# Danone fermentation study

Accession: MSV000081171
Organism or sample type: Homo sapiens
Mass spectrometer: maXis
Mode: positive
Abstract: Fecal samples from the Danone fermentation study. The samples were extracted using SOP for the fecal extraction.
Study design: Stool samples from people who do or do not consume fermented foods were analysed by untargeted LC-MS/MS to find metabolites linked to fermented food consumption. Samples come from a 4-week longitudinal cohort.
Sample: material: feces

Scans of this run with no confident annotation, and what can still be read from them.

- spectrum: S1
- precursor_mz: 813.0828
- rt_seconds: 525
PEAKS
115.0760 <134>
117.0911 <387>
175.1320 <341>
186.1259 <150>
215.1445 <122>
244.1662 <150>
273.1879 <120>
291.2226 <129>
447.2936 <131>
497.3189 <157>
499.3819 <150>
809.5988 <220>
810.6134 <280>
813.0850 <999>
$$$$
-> By mass alone: 117.0911 C6H13O2+, 115.0760 C6H11O2+.

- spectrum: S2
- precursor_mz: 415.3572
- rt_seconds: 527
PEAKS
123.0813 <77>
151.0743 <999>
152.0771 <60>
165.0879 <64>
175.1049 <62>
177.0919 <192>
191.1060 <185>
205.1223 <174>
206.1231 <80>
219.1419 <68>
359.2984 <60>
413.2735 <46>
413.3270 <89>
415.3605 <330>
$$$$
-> Ion formula probably C28H47O2+. A better scan would help confirm this.

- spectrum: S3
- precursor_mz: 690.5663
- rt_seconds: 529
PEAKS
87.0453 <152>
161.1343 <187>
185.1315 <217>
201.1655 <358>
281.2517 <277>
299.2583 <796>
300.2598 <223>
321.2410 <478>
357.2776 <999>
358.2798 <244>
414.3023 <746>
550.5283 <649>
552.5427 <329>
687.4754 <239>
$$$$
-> Ion formula probably C42H76NO6+. A better scan would help confirm this.

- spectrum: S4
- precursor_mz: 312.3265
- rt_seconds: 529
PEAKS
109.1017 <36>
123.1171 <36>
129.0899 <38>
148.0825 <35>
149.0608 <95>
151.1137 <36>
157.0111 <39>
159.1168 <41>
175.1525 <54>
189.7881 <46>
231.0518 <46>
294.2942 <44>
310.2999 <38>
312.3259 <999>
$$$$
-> Ion formula probably C20H42NO+. A better scan would help confirm this.

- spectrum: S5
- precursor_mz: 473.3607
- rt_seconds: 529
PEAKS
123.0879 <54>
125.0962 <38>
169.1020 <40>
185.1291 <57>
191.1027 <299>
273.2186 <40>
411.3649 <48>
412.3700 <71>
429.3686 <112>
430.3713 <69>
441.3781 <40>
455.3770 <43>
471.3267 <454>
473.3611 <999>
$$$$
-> Ion formula probably C30H49O4+. A better scan would help confirm this.

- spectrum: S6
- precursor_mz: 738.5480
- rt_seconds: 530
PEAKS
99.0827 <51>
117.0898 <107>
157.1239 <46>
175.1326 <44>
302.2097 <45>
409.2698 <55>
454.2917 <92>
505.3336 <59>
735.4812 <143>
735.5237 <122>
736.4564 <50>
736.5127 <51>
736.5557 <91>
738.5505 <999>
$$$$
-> Composition C40H77NNaO9+; not identified further. This ion alone may not settle the call.

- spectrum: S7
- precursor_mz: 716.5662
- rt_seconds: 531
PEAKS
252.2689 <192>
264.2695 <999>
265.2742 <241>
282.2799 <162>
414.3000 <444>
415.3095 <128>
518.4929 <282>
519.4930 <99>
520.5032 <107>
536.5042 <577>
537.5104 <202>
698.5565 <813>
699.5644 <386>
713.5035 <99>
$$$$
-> Mass differences fit H2O to 698.5565, C6H12O6 to 536.5042. Main product ions: 698.5565 C40H76NO8+, 536.5042 C34H66NO3+, 518.4929 C34H64NO2+, 264.2695 C18H34N+. Likely the lipid HexCer 34:1;O3 (C40H77NO9, [M+H]+).

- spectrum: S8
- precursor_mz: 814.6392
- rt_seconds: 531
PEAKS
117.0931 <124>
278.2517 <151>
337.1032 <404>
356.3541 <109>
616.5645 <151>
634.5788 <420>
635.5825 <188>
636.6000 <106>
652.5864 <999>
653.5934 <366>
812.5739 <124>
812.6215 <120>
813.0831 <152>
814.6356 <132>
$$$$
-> Mass differences fit C6H10O5 to 652.5864. Fragments: 652.5864 C40H78NO5+, 634.5788 C40H76NO4+. Likely the lipid HexCer 40:2;O4 (C46H87NO10, [M+H]+).

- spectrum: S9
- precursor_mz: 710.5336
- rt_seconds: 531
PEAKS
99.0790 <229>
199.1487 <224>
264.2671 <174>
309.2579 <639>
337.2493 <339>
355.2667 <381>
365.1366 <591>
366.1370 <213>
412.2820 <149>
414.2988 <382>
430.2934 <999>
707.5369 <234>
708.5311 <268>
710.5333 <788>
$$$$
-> Ion formula probably C44H72NO6+. A better scan would help confirm this.

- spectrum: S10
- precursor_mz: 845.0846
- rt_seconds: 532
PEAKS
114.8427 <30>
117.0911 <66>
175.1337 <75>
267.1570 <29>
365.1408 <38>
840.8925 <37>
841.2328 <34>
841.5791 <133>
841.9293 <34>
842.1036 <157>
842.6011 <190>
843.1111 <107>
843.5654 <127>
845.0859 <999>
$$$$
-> By mass alone: 117.0911 C6H13O2+.

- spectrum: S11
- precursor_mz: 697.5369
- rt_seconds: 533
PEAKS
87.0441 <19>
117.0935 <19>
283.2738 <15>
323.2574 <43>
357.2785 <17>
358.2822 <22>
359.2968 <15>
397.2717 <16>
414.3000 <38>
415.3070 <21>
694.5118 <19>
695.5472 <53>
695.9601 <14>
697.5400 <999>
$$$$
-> Ion formula probably C42H74NaO6+. This ion alone may not settle the call.

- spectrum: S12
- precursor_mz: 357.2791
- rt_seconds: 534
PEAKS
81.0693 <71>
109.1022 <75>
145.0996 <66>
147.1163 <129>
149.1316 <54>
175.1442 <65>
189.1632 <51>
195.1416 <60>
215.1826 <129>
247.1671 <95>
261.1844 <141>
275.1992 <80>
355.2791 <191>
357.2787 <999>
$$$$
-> Assigned ions: 261.1844 C17H25O2+, 147.1163 C11H15+, 109.1022 C8H13+, 81.0693 C6H9+. Composition C24H37O2+; not identified further. May be an in-source fragment.

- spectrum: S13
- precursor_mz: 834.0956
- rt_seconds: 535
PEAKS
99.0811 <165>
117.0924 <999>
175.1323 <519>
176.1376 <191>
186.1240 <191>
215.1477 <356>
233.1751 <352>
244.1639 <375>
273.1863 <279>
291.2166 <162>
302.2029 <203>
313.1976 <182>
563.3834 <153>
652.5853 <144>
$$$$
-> By mass alone: 99.0811 C6H11O+.

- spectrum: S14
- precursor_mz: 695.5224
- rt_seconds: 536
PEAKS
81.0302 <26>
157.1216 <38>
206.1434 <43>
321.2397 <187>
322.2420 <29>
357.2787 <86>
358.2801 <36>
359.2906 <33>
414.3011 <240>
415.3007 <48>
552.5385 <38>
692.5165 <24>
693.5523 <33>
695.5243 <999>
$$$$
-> No confident match or formula.

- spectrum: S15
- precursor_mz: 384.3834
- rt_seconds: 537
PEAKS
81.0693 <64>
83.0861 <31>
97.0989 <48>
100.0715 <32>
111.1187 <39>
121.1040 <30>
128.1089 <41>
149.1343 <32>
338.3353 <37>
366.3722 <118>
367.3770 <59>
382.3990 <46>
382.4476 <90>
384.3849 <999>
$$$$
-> Mass differences fit H2O to 366.3722. Composition C24H50NO2+; not identified further.

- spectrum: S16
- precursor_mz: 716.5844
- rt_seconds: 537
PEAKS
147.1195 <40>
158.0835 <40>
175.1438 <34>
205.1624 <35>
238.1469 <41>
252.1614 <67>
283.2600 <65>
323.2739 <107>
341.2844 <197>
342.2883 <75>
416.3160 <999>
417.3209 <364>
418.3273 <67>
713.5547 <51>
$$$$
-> Ion formula probably C44H78NO6+. A better scan would help confirm this.

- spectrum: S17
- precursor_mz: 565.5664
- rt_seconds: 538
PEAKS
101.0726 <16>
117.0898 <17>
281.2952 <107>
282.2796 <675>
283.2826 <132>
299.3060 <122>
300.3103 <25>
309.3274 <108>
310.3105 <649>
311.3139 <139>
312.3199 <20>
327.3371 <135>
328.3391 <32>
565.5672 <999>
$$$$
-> Peaks explained: 310.3105 C20H40NO+, 282.2796 C18H36NO+. Likely N-[2-(hexadecanoylamino)ethyl]octadecanamide, CCCCCCCCCCCCCCCCCC(=O)NCCNC(=O)CCCCCCCCCCCCCCC or a close isomer (C36H72N2O2, [M+H]+).
Possible structures for C36H72N2O2 [M+H]+ (probability): 0.73 N-[2-(hexadecanoylamino)ethyl]octadecanamide, CCCCCCCCCCCCCCCCCC(=O)NCCNC(=O)CCCCCCCCCCCCCCC; 0.27 not listed

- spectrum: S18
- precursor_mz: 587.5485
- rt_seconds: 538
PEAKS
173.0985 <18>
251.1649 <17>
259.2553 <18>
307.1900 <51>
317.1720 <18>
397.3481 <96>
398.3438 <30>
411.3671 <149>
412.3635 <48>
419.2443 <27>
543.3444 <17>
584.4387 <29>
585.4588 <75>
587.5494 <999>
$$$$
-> Composition C36H72N2NaO2+; not identified further. This ion alone may not settle the call.

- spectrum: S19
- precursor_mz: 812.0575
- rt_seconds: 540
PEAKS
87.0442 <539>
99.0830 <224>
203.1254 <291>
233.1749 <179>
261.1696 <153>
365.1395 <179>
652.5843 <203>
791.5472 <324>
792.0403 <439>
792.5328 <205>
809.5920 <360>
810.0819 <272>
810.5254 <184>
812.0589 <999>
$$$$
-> By mass alone: 87.0442 C4H7O2+.

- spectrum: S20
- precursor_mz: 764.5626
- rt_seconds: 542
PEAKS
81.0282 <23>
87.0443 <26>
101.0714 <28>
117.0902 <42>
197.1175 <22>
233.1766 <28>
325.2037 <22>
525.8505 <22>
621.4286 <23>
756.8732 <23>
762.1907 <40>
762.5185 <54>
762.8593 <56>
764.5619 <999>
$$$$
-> Composition C42H79NNaO9+; not identified further. This ion alone may not settle the call.

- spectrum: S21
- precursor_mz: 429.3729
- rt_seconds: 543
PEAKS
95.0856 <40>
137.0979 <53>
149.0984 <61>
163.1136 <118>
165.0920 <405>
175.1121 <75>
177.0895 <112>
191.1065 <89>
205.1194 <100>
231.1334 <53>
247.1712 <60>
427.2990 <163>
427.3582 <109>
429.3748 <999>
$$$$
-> Composition C29H49O2+; not identified further.

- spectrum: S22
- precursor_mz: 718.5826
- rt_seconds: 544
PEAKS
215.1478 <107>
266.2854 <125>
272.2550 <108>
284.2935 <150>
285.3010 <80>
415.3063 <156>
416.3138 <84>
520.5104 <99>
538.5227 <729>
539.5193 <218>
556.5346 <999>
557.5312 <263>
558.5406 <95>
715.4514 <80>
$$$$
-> Ion formula probably C40H80NO9+. A better scan would help confirm this.

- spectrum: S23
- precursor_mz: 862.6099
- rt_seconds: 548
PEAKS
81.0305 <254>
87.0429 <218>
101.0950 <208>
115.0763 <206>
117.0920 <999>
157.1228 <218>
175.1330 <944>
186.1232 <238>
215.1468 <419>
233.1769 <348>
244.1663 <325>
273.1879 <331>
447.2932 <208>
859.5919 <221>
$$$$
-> By mass alone: 157.1228 C9H17O2+.

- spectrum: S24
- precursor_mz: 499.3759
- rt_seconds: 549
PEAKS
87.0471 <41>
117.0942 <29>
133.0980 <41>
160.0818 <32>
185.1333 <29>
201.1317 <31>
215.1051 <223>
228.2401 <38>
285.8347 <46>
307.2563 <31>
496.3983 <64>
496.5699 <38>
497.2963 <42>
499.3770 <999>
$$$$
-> Assigned ions: 215.1051 C12H16NaO2+, 185.1333 C14H17+. Ion formula probably C30H52NaO4+.

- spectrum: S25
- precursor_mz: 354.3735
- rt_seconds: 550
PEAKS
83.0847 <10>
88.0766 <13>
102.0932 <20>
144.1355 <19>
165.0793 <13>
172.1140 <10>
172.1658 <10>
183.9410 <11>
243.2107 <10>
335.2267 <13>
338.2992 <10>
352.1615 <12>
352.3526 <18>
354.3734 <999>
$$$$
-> Ion formula probably C23H48NO+. A better scan would help confirm this.

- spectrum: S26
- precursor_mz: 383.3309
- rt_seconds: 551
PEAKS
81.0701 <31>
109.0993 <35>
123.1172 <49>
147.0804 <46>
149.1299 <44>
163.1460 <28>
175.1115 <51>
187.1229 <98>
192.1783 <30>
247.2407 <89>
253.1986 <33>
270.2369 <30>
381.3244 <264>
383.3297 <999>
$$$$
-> Ion formula probably C27H43O+. A better scan would help confirm this.

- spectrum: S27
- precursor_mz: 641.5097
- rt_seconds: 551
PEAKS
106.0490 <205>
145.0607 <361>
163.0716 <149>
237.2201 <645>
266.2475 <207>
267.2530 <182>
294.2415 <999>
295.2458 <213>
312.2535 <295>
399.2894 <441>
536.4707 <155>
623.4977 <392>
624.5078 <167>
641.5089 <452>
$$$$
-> Ion formula probably C36H69N2O7+. A better scan would help confirm this.

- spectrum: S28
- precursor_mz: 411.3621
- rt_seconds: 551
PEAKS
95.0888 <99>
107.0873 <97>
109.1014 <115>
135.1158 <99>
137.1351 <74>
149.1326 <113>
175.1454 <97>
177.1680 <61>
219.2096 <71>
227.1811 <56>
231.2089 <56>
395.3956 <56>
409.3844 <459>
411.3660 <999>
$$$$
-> By mass alone: 149.1326 C11H17+, 109.1014 C8H13+.

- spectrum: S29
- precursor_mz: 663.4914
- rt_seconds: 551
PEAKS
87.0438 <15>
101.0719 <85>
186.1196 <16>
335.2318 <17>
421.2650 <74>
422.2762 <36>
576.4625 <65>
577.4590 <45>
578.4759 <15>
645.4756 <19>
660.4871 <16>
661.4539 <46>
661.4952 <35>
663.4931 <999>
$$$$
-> Ion formula probably C36H68N2NaO7+. A better scan would help confirm this.
